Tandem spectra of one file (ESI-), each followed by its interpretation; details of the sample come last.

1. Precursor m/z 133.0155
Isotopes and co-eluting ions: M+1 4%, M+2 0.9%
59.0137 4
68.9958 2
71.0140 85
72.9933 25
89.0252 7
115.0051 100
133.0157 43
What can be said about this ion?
Tentative composition C5HN4O-. A better scan would help confirm this. Retention 10.5 min. CE 53.

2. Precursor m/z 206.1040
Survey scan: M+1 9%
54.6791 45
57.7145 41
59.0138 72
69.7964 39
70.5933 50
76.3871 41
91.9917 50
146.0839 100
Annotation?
Tentative composition C8H16NO5-. Much of the strong signal is not assigned to this ion. Retention 10.5 min. CE 53.

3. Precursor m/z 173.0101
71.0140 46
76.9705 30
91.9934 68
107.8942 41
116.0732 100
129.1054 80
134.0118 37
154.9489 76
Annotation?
Reads as inorganic or metal-containing ion. A better scan would help confirm this. Estimated probability 0.78. The spectrum may be mixed. Retention 10.4 min. CE 53.

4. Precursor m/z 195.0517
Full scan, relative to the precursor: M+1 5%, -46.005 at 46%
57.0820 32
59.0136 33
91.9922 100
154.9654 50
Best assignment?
Tentative composition C6H11O7-. A better scan would help confirm this. Much of the strong signal is not assigned to this ion. Retention 10.6 min. CE 53.

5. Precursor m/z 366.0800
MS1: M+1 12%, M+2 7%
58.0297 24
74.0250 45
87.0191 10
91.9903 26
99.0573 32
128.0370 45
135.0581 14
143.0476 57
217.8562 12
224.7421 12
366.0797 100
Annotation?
Low-mass fragments fit 74.0250 C2H4NO2-, 58.0297 C2H4NO-. No confident formula. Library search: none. Retention 10.5 min. CE 53.

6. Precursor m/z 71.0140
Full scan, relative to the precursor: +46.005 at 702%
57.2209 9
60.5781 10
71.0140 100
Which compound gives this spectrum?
Tentative composition C3H3O2-. A better scan would help confirm this. Retention 10.3 min. CE 53.

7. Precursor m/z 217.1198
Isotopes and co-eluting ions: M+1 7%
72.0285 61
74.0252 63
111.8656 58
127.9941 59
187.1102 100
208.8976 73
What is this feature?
Tentative composition C9H17N2O4-. A better scan would help confirm this. Much of the strong signal is not assigned to this ion. Retention 10.4 min. CE 53.

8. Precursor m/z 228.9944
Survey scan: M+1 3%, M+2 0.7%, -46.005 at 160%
68.9958 100 CF3-
112.9871 26
182.9898 7 C3HF6O2- (CH2O2 lost)
Annotation?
Tentative composition C4H3F6O4-. Estimated probability 0.84. Retention 10.5 min. CE 53.

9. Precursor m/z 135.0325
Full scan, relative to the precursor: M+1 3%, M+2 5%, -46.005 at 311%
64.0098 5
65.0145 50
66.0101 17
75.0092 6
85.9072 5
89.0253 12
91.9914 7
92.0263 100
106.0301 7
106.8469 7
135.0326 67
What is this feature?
Precursor loses HNCO to 92.0263. No confident formula. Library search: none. Retention 10.7 min. CE 53.

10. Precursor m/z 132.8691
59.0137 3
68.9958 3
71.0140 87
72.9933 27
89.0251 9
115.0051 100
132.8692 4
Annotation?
No confident formula. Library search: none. The spectrum may be mixed. Retention 10.3 min. CE 53.

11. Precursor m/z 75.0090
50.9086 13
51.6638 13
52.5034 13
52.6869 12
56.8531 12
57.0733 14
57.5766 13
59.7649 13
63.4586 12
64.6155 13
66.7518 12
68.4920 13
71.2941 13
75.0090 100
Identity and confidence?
Tentative composition C2H3O3-. A better scan would help confirm this. Much of the strong signal is not assigned to this ion. Retention 10.7 min. CE 53.

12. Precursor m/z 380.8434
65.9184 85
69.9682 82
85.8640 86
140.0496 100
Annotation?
Reads as inorganic or metal-containing ion. Estimated probability 0.65. Retention 10.7 min. CE 53.

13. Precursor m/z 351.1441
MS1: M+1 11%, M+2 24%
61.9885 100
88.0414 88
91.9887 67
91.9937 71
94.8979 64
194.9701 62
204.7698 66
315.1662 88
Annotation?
Tentative composition C13H24ClN4O5-. A better scan would help confirm this. Retention 10.2 min. CE 53.

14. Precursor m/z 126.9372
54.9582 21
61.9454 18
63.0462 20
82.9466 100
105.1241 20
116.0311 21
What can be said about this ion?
Reads as inorganic or metal-containing ion. A better scan would help confirm this. Estimated probability 0.78. Retention 10.3 min. CE 53.

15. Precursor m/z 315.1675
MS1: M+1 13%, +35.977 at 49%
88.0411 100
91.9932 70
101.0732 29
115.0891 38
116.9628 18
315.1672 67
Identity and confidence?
The ion is C13H23N4O5-. A better scan would help confirm this. Retention 10.1 min. CE 53.

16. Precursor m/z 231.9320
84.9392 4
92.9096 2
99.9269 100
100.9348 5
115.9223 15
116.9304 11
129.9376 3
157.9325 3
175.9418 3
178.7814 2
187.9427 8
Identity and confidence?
Reads as inorganic or metal-containing ion. Estimated probability 0.80. Retention 10.5 min. CE 53.

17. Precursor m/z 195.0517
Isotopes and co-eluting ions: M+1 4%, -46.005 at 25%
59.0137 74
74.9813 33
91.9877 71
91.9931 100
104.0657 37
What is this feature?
Tentative composition C6H11O7-. The call may need more than this one scan. Much of the strong signal is not assigned to this ion. Retention 10.2 min. CE 53.

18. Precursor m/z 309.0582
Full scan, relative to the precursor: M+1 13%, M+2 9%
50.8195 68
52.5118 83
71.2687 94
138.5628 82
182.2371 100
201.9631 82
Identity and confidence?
The ion is C10H17N2O5S2-. A better scan would help confirm this. Much of the strong signal is not assigned to this ion. Retention 10.4 min. CE 53.

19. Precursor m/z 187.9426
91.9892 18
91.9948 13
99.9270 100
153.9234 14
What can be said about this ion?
Reads as inorganic or metal-containing ion. A better scan would help confirm this. Estimated probability 0.78. Retention 10.4 min. CE 53.

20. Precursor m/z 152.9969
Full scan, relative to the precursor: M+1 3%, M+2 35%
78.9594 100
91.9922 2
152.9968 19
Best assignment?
Reads as inorganic or metal-containing ion. Estimated probability 0.65. Retention 10.3 min. CE 53.

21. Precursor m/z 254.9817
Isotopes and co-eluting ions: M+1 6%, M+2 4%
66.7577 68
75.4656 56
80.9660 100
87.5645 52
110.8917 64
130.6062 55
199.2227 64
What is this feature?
Tentative composition C6H7O9S-. A better scan would help confirm this. Much of the strong signal is not assigned to this ion. Retention 10.4 min. CE 53.

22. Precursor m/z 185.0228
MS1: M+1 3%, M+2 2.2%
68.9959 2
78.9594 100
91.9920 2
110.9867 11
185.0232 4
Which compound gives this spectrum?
Reads as inorganic or metal-containing ion. Estimated probability 0.80. Retention 10.4 min. CE 53.

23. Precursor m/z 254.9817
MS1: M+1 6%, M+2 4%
59.0138 15 C2H3O2-
61.9884 7
68.9985 5 C3HO2-
71.0140 21 C3H3O2-
72.9934 15 C2HO3-
80.9656 70 HO3S-
87.0094 16 C3H3O3-
99.0100 31
112.9895 100
173.0103 29 C6H5O6- (H2O3S lost)
195.0843 4
What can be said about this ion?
Tentative composition C6H7O9S-. Estimated probability 0.72. Retention 10.4 min. CE 53.

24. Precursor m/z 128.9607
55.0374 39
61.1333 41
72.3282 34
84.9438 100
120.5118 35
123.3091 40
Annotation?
Reads as inorganic or metal-containing ion. A better scan would help confirm this. Estimated probability 0.78. The spectrum may be mixed. Retention 10.6 min. CE 53.

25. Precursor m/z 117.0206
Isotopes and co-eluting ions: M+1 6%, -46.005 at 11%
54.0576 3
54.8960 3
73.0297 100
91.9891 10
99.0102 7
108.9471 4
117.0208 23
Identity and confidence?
Tentative composition C5HN4-. This ion alone may not settle the call. Retention 10.5 min. CE 53.

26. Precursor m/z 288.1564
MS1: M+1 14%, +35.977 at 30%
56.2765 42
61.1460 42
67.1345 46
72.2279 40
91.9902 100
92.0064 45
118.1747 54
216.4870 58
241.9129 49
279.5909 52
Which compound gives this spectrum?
The ion is C12H22N3O5-. A better scan would help confirm this. Much of the strong signal is not assigned to this ion. Retention 10.3 min. CE 53.

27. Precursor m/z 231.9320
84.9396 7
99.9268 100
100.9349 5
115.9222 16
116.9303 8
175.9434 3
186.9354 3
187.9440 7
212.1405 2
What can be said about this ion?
Reads as inorganic or metal-containing ion. Estimated probability 0.80. Retention 10.1 min. CE 53.

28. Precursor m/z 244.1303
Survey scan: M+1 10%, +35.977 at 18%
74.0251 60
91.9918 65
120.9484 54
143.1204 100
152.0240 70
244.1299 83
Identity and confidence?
The ion is C10H18N3O4-. A better scan would help confirm this. Retention 10.3 min. CE 53.

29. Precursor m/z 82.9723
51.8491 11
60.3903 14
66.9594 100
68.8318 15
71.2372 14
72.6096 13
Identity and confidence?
Reads as inorganic or metal-containing ion. A better scan would help confirm this. Estimated probability 0.78. Retention 10.4 min. CE 53.

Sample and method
Sample origin: Mus musculus
Mass spectrometer: Thermo Q Exactive Orbitrap
Sample: treatment: intracerebroventricular leptin; time: 4 h after injection; material: duodenum intestinal content; dose: 3 µg per mouse; sample source: Intestinal content; chromatography: HILIC; Merck SeQuant ZIC-HILIC (150 x 2.1 mm, 5 µm)
Title: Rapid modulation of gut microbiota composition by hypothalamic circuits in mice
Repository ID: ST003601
